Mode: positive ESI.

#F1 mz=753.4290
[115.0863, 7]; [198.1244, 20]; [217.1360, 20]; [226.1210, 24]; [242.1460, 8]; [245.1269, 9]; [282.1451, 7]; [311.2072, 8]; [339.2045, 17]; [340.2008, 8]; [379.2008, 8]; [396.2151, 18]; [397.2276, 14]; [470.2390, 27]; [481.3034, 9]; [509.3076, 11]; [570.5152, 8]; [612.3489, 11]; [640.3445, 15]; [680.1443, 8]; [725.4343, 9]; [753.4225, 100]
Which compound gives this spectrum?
Likely formula C38H56N8O8 ([M+H]+, ion C38H57N8O8+). Class: Carboxylic acids and derivatives. A better scan would help confirm this. Elutes at 4.5 min.
Peak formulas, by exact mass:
- 753.4225 = precursor
- 725.4343 = C37H57N8O7+ (loss of CO)
- 340.2008 = C20H26N3O2+
- 242.1460 = C6H20N5O5+
- 198.1244 = C9H16N3O2+
- 115.0863 = C5H11N2O+

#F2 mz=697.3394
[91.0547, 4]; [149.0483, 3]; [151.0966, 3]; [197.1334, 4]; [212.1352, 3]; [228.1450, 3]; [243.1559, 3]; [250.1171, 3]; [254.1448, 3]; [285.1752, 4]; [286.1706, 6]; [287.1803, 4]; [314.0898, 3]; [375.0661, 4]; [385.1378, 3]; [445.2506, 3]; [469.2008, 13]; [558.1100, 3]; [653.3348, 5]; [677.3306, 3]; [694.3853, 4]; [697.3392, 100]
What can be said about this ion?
Mass differences fit HF to 677.3306. By mass alone: 91.0547 C7H7+. No formula scored well. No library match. Elutes at 4.4 min.

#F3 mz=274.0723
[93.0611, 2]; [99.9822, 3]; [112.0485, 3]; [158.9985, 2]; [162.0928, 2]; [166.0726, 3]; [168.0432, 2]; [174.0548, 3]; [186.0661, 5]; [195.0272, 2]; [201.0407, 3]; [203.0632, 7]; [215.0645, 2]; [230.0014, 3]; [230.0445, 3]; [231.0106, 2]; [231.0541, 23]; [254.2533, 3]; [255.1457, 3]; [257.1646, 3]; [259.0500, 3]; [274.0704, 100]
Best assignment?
Best ion formula, uncertain: C14H12NO5+. A better scan would help confirm this. Elutes at 3.6 min.
Peak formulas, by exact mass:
- 274.0704 = precursor
- 230.0445 = C12H8NO4+ (loss of C2H4O)
- 195.0272 = C9H7O5+ (loss of C5H5N)
- 174.0548 = C10H8NO2+
- 168.0432 = C11H6NO+

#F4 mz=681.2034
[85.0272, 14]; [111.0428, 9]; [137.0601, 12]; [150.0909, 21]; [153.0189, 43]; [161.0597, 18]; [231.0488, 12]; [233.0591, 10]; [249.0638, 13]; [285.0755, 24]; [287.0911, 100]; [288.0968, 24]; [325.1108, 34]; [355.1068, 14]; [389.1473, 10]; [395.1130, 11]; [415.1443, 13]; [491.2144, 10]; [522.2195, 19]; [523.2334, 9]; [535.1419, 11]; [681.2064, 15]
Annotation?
Best ion formula, uncertain: C31H37O17+. Elutes at 3.9 min.
Peak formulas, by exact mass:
- 681.2064 = precursor
- 535.1419 = C25H27O13+
- 415.1443 = C15H27O13+
- 395.1130 = C22H19O7+
- 325.1108 = C12H21O10+
- 287.0911 = C16H15O5+
- 285.0755 = C16H13O5+
- 233.0591 = C16H9O2+
- 231.0488 = C9H11O7+
- 161.0597 = C10H9O2+
- 153.0189 = C7H5O4+
- 137.0601 = C8H9O2+
- 111.0428 = C6H7O2+
- 85.0272 = C4H5O2+

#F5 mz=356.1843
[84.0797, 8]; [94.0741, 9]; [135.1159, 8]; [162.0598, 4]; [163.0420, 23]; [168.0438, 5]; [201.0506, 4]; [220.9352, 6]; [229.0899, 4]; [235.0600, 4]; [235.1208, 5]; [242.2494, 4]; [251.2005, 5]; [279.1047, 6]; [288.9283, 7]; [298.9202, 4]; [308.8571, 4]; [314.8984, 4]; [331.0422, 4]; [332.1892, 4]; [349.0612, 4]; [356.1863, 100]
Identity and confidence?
Best ion formula, uncertain: C21H26NO4+. A better scan would help confirm this. Elutes at 3.9 min.

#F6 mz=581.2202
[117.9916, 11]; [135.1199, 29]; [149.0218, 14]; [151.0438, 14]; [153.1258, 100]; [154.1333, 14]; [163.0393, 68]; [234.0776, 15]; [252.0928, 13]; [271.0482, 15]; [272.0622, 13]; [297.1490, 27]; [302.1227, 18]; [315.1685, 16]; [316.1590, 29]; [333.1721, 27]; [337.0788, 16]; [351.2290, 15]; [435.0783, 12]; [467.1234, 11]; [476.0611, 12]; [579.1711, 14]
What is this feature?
Ion formula C28H37O13+; adduct and structure open. A better scan would help confirm this. Elutes at 4.1 min.
Peak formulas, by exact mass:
- 351.2290 = C24H31O2+
- 337.0788 = C12H17O11+
- 297.1490 = C19H21O3+
- 163.0393 = C9H7O3+
- 153.1258 = C10H17O+
- 149.0218 = C8H5O3+

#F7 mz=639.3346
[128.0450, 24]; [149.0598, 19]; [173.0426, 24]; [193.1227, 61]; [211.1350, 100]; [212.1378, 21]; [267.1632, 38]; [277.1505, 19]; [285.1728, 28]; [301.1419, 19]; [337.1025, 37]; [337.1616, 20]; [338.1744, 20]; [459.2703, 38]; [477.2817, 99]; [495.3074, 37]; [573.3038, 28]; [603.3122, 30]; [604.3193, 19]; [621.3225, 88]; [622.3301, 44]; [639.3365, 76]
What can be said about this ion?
Mass differences fit H2O to 621.3225, 2 H2O to 603.3122, C6H10O5 to 477.2817, C6H12O6 to 459.2703. No formula scored well. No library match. Elutes at 4.4 min.

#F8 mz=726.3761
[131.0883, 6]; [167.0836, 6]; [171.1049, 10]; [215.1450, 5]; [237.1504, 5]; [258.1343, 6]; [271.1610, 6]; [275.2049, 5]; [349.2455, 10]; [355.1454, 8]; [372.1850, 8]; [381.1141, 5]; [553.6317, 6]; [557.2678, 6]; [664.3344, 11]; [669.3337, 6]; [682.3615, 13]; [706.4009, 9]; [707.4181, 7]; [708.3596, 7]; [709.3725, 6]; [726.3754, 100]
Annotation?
Likely formula C34H53N7O9 ([M+Na]+, ion C34H53N7NaO9+). Another ion of the same compound would help confirm this. Elutes at 4.5 min.
Peak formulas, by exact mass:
- 726.3754 = precursor
- 664.3344 = C33H47N5NaO8+ (loss of CH6N2O)

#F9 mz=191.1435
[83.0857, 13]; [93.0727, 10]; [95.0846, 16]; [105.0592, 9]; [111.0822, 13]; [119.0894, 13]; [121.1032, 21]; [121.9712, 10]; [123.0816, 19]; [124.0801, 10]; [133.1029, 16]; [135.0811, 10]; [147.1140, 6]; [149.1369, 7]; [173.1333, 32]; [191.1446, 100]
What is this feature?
Likely formula C13H18O ([M+H]+, ion C13H19O+). Elutes at 3.4 min.

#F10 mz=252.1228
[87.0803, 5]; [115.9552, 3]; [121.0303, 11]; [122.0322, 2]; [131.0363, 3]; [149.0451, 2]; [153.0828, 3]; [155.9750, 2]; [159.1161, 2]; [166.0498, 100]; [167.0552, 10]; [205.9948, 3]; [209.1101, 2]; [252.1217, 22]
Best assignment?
Best ion formula, uncertain: C13H18NO4+. The call may need more than this one scan. Elutes at 3.5 min.
Peak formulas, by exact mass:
- 252.1217 = precursor
- 166.0498 = C8H8NO3+ (loss of C5H10O)
- 87.0803 = C5H11O+

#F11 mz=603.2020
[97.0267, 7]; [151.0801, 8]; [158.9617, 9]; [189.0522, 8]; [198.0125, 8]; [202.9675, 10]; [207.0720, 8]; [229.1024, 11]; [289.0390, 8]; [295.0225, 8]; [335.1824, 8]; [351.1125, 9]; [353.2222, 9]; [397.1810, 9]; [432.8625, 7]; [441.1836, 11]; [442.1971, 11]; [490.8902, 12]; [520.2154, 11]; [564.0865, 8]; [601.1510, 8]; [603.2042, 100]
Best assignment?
Best ion formula, uncertain: C28H36NaO13+. Another ion of the same compound would help confirm this. Elutes at 4.1 min.
Peak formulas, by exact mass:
- 603.2042 = precursor
- 441.1836 = C23H30NaO7+
- 351.1125 = C10H23O13+
- 289.0390 = C7H13O12+
- 202.9675 = C2H3O11+
- 189.0522 = C9H10NaO3+
- 97.0267 = C3H6NaO2+

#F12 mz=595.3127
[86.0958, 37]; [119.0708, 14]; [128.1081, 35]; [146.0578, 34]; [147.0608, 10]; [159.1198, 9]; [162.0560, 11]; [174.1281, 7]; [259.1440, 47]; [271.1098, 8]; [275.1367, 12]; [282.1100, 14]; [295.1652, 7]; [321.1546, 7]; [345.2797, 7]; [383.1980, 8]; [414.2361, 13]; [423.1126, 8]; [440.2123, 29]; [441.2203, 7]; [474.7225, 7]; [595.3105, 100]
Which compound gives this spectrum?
By mass alone: 174.1281 C12H16N+, 128.1081 C7H14NO+, 86.0958 C5H12N+. No formula scored well. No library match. Elutes at 4.3 min.

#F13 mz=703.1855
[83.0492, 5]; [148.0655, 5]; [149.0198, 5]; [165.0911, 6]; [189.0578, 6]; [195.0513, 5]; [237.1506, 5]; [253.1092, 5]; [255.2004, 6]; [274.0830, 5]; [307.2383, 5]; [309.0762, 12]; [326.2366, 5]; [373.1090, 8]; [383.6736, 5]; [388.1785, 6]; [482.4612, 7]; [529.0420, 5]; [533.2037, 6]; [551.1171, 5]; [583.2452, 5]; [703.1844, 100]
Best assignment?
Best ion formula, uncertain: C31H36NaO17+. Another ion of the same compound would help confirm this. Elutes at 3.9 min.
Peak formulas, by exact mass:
- 703.1844 = precursor
- 533.2037 = C27H33O11+
- 195.0513 = C6H11O7+
- 165.0911 = C10H13O2+
- 149.0198 = C6H6NaO3+
- 83.0492 = C5H7O+

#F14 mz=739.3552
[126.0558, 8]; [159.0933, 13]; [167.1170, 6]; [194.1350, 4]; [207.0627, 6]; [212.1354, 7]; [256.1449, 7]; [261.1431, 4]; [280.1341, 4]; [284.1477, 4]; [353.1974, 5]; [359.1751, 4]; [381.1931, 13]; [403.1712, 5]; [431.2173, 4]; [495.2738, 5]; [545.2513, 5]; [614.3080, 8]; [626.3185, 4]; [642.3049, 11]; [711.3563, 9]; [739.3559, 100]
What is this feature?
Mass differences fit CO to 711.3563. By mass alone: 126.0558 C6H8NO2+. No formula scored well. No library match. Elutes at 3.9 min.

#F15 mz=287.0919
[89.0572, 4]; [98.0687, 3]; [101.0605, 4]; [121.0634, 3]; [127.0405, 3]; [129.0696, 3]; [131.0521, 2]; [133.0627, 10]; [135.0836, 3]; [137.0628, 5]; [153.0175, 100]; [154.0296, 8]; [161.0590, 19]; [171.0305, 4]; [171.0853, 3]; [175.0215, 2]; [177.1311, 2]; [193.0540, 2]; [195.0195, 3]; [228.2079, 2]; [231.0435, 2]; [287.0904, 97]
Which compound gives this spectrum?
[M+H]+ of C16H14O5; best candidate, uncertain: isosakuranetin, COc1ccc(C2CC(=O)c3c(O)cc(O)cc3O2)cc1. A better scan would help confirm this. Elutes at 3.6 min.
Possible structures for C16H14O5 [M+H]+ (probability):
- isosakuranetin, COc1ccc(C2CC(=O)c3c(O)cc(O)cc3O2)cc1 (0.53)
- COc1cccc(C2CC(=O)c3c(O)cc(O)cc3O2)c1 (0.04)
- Methyl-naringenin, CC1(c2ccc(O)cc2)CC(=O)c2c(O)cc(O)cc2O1 (0.03)
- other (0.40)
Peak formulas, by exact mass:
- 287.0904 = precursor
- 161.0590 = C10H9O2+
- 153.0175 = C7H5O4+

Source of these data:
Organism: Citrus sinensis
Instrument: maXis 4G
Preparation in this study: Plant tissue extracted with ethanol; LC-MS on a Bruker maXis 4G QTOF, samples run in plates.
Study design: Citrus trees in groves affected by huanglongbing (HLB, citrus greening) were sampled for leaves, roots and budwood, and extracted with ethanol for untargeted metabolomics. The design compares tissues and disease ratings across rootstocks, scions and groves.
Sample metadata: material: Leaf; strain: Ruby Red; hlb disease rating: 1; health: Unclassified; genotype: rootstock: 897 (Cleo x Flying Dragon Trifoliate)
Title: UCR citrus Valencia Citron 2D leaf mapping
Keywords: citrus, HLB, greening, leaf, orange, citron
